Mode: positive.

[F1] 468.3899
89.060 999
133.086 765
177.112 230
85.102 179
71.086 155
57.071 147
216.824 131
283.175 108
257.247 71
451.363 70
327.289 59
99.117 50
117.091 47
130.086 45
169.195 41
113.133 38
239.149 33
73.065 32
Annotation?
Peaks explained: 283.175 C12H27O7+, 85.102 C6H13+, 71.086 C5H11+, 57.071 C4H9+. Tentatively Hexaethylene glycol monododecyl ether, CCCCCCCCCCCCOCCOCCOCCOCCOCCOCCO or a related isomer (C24H50O7, [M+NH4]+). Confidence 0.56. Elutes at 1212 s.
Chance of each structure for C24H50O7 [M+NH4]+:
Hexaethylene glycol monododecyl ether, CCCCCCCCCCCCOCCOCCOCCOCCOCCOCCO 56%
none of these 44%

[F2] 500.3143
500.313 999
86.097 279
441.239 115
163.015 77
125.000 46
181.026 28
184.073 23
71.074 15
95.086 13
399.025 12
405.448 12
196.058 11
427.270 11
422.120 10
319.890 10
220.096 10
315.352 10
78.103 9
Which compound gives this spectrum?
Assigned ions: 441.239 C23H38O6P+, 184.073 C5H15NO4P+, 181.026 C5H10O5P+, 163.015 C5H8O4P+, 125.000 C2H6O4P+, 86.097 C5H12N+. A weak lead: LPC 18:3, C26H48NO7P, [M+H-H2O]+. Confidence 0.64. Elutes at 1222 s.

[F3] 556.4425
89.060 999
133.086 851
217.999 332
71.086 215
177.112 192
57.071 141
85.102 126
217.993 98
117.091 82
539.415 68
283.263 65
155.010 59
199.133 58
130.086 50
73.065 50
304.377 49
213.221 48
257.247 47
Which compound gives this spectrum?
Main product ions: 177.112 C8H17O4+, 133.086 C6H13O3+, 89.060 C4H9O2+, 71.086 C5H11+. Tentatively Octaethylene glycol monododecyl ether, CCCCCCCCCCCCOCCOCCOCCOCCOCCOCCOCCOCCO or a related isomer (C28H58O9, [M+NH4]+). Class: Organooxygen compounds. Confidence 0.67. Elutes at 1210 s.
Chance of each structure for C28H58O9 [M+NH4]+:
Octaethylene glycol monododecyl ether, CCCCCCCCCCCCOCCOCCOCCOCCOCCOCCOCCOCCO 67%
none of these 33%

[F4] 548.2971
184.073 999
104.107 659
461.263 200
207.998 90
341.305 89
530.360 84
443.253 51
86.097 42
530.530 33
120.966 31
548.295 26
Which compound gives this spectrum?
Best ion formula, uncertain: C24H48NNaO9P+. Class: Glycerophospholipids. A better scan would help confirm this. Confidence 0.88. Elutes at 1231 s.

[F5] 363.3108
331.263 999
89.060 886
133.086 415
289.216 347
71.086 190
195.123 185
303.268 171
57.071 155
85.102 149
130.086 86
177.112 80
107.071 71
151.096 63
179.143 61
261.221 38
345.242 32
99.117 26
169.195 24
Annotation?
Assigned ions: 195.123 C8H19O5+, 85.102 C6H13+, 71.086 C5H11+, 57.071 C4H9+. Tentatively 3,6,9,12-Tetraoxatetracosan-1-ol, CCCCCCCCCCCCOCCOCCOCCOCCO or a related isomer (C20H42O5, [M+H]+). Class: Organooxygen compounds. Confidence 0.62. Elutes at 1207 s.
Chance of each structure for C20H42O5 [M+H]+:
3,6,9,12-Tetraoxatetracosan-1-ol, CCCCCCCCCCCCOCCOCCOCCOCCO 62%
2-[2-[2-[2-(3-methylundecoxy)ethoxy]ethoxy]ethoxy]ethanol, CCCCCCCCC(C)CCOCCOCCOCCOCCO 4%
none of these 34%

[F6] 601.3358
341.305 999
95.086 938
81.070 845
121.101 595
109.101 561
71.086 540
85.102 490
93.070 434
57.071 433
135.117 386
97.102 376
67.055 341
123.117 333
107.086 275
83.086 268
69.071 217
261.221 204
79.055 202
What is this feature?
Fragment formulas: 341.305 C21H41O3+, 121.101 C9H13+, 95.086 C7H11+, 81.070 C6H9+. Likely the lipid LPI 18:0 (C27H53O12P, [M+H]+). Confidence 0.88. Elutes at 1227 s.

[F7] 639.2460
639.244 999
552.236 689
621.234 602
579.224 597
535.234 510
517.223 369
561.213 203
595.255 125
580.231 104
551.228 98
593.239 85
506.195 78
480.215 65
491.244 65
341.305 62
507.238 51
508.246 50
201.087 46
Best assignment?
C35H35N4O8+; most likely C35H34N4O8 as [M+H]+. No structure assigned. Class: Tetrapyrroles and derivatives. Confidence 0.92. Elutes at 1212 s.

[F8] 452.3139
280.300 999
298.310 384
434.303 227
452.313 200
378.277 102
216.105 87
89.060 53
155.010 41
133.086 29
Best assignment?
Assigned ions: 434.303 C22H45NO5P+, 378.277 C19H41NO4P+, 298.310 C19H40NO+, 280.300 C19H38N+, 155.010 C3H8O5P+. A weak lead: LPE O-17:1, C22H46NO6P, [M+H]+. Confidence 0.63. Elutes at 1210 s.

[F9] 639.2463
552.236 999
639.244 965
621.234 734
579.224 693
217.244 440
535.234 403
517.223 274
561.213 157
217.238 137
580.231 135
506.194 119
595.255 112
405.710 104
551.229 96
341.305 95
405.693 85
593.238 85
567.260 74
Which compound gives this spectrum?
Fragment formulas: 621.234 C35H33N4O7+, 595.255 C34H35N4O6+, 579.224 C33H31N4O6+, 561.213 C33H29N4O5+, 551.229 C32H31N4O5+, 506.194 C27H28N3O7+. C35H35N4O8+; most likely C35H34N4O8 as [M+H]+. No structure assigned. Elutes at 1230 s.

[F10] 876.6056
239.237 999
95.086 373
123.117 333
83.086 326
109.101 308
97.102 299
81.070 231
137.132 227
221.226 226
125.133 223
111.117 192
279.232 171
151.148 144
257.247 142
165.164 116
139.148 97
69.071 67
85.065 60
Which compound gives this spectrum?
Small ions: 123.117 C9H15+, 109.101 C8H13+, 97.102 C7H13+, 95.086 C7H11+, 83.086 C6H11+. Elutes at 1213 s.

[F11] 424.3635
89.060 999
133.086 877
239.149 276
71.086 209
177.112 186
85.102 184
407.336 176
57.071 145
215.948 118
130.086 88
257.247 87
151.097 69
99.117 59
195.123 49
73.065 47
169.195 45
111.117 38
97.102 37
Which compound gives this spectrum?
Assigned ions: 407.336 C22H47O6+, 239.149 C10H23O6+, 85.102 C6H13+, 71.086 C5H11+. Likely Laureth-5, CCCCCCCCCCCCOCCOCCOCCOCCOCCO or a close isomer (C22H46O6, [M+NH4]+). Class: Organooxygen compounds. Confidence 0.80. Elutes at 1205 s.
Chance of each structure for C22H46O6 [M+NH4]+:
Laureth-5, CCCCCCCCCCCCOCCOCCOCCOCCOCCO 80%
none of these 20%

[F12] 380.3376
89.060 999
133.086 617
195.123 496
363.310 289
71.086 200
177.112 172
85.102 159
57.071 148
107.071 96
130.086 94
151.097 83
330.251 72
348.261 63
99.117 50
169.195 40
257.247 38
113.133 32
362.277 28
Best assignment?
Peaks explained: 363.310 C20H43O5+, 195.123 C8H19O5+, 71.086 C5H11+. Likely 3,6,9,12-Tetraoxatetracosan-1-ol, CCCCCCCCCCCCOCCOCCOCCOCCO or a close isomer (C20H42O5, [M+NH4]+). Class: Organooxygen compounds. Confidence 0.79. Elutes at 1208 s.
Chance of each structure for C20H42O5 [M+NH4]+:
3,6,9,12-Tetraoxatetracosan-1-ol, CCCCCCCCCCCCOCCOCCOCCOCCO 79%
2-[2-[2-[2-(5-methylundecoxy)ethoxy]ethoxy]ethoxy]ethanol, CCCCCCC(C)CCCCOCCOCCOCCOCCO 5%
none of these 16%

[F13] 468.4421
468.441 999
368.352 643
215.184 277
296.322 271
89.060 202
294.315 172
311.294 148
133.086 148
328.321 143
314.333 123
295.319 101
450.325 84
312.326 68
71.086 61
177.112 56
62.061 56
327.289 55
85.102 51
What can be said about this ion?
Best ion formula, uncertain: C29H58NO3+. Confidence 0.83. Elutes at 1231 s.
Chance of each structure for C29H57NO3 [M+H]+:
CCCCCCCCCCCCCCCCCC(=O)OCCN1C(C)(C)CC(O)CC1(C)C 12%
none of these 88%

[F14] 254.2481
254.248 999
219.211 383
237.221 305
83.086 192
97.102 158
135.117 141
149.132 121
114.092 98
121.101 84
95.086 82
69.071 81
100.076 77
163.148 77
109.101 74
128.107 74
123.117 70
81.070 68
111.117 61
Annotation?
Peaks explained: 237.221 C16H29O+, 219.211 C16H27+, 83.086 C6H11+. C16H32NO+; most likely C16H31NO as [M+H]+. No structure assigned. Class: Fatty Acyls. Confidence 0.89. Elutes at 1227 s.

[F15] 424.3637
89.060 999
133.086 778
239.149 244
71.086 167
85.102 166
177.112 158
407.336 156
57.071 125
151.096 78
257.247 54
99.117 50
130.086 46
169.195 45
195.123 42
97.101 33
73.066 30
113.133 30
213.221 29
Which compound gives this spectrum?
Peaks explained: 407.336 C22H47O6+, 239.149 C10H23O6+, 151.096 C6H15O4+, 85.102 C6H13+, 71.086 C5H11+, 57.071 C4H9+. Likely Laureth-5, CCCCCCCCCCCCOCCOCCOCCOCCOCCO or a close isomer (C22H46O6, [M+NH4]+). Class: Organooxygen compounds. Confidence 0.81. Elutes at 1215 s.
Chance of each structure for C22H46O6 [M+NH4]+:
Laureth-5, CCCCCCCCCCCCOCCOCCOCCOCCOCCO 81%
none of these 19%

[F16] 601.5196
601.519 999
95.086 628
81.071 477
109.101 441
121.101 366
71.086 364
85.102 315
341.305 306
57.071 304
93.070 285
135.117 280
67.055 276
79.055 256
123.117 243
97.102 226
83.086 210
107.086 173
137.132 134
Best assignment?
Assigned ions: 95.086 C7H11+, 81.071 C6H9+. C39H69O4+; most likely C39H70O5 as [M+H-H2O]+. No structure assigned. Class: Glycerolipids. Confidence 0.86. Elutes at 1205 s.

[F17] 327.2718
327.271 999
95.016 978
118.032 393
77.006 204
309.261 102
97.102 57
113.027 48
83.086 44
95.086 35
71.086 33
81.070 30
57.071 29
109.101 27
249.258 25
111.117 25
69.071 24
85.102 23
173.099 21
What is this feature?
Mass differences fit H2O to 309.261. Small ions: 97.102 C7H13+. Elutes at 1209 s.

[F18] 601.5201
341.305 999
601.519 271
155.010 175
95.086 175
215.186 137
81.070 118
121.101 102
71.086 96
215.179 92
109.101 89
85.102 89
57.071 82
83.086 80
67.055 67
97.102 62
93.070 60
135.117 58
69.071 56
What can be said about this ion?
Peaks explained: 341.305 C21H41O3+, 95.086 C7H11+. Best ion formula, uncertain: C39H69O4+. Elutes at 1228 s.

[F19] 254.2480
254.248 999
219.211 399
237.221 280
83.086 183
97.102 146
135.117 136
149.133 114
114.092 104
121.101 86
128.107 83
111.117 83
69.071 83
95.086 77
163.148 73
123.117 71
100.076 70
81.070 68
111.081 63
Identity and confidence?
Main product ions: 237.221 C16H29O+, 219.211 C16H27+. C16H32NO+; most likely C16H31NO as [M+H]+. No structure assigned. Class: Fatty Acyls. Confidence 0.89. Elutes at 1209 s.

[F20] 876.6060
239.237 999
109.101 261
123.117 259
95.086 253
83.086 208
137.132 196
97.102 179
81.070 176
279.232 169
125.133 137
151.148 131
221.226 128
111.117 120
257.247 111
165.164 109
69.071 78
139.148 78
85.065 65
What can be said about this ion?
Small ions: 137.132 C10H17+, 123.117 C9H15+, 109.101 C8H13+, 95.086 C7H11+, 83.086 C6H11+. Elutes at 1230 s.

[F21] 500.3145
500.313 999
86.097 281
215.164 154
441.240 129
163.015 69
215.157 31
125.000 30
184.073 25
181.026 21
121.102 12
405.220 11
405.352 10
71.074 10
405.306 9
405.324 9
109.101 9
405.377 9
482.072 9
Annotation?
Peaks explained: 441.240 C23H38O6P+, 215.164 C12H23O3+, 184.073 C5H15NO4P+, 163.015 C5H8O4P+, 125.000 C2H6O4P+, 86.097 C5H12N+. A weak lead: LPC 18:3, C26H48NO7P, [M+H-H2O]+. Confidence 0.62. Elutes at 1230 s.

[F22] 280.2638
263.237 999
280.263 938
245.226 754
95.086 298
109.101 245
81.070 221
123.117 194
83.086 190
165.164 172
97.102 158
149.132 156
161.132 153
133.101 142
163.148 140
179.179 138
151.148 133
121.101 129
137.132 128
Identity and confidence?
Fragments: 263.237 C18H31O+, 245.226 C18H29+, 123.117 C9H15+, 109.101 C8H13+, 95.086 C7H11+, 81.070 C6H9+. Likely the lipid FA 18:2 amide (C18H33NO, [M+H]+). Confidence 0.72. Elutes at 1233 s.

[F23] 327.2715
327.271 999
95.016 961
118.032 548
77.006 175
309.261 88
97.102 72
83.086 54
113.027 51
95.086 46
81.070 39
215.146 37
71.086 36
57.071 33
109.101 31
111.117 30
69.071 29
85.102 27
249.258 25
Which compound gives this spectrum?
Small ions: 97.102 C7H13+, 83.086 C6H11+. Elutes at 1218 s.

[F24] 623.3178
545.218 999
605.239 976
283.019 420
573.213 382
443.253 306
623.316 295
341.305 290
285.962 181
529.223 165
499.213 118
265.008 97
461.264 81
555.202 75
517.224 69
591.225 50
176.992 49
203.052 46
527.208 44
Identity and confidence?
Fragments: 443.253 C21H41NaO6P+, 341.305 C21H41O3+, 283.019 C6H13NaO9P+, 265.008 C6H11NaO8P+. Best ion formula, uncertain: C27H53NaO12P+. Some main peaks are unassigned, so the spectrum may be mixed. Elutes at 1231 s.

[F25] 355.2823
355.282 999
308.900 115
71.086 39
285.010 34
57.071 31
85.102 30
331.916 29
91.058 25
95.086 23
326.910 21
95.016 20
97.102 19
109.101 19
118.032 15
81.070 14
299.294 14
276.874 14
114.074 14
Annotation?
Small ions: 97.102 C7H13+, 95.086 C7H11+, 85.102 C6H13+, 71.086 C5H11+, 57.071 C4H9+. Elutes at 1233 s.

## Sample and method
Sample origin: Euploea core
MS platform: Q Exactive
Study design: Untargeted metabolomics of a gut segment (midgut, MG1) from the butterfly Euploea core.
Dataset: Euploeacore ECMG1gutsegment untargeted mzxml
Keywords: euploea core
